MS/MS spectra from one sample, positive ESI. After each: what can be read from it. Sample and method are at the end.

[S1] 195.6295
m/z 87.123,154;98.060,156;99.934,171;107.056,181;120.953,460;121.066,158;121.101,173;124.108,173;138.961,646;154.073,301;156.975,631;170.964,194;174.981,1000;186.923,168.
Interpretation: Not annotated. It comes off at 160 s.

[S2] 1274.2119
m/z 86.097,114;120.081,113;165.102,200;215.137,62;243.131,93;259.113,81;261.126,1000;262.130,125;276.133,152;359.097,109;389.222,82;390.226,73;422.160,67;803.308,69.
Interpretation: Fragments with one fitting formula: 120.081 C8H10N+, 86.097 C5H12N+. It comes off at 338 s.

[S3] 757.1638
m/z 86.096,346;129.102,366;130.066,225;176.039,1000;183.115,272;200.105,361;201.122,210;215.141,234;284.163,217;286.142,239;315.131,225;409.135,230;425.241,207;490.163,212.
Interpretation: Fragments with one fitting formula: 130.066 C9H8N+, 86.096 C5H12N+. Possible markers: 130.066 (indole methylene), 86.096 (leucine or isoleucine immonium). It comes off at 354 s.

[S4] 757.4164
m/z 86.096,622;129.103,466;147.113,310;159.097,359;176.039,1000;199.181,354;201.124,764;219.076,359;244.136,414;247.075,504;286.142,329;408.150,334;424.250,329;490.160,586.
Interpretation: Fragments with one fitting formula: 86.096 C5H12N+. Possible markers: 86.096 (leucine or isoleucine immonium). It comes off at 360 s.

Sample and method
Instrument: maXis
Method: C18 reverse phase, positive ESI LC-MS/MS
Run type: blank
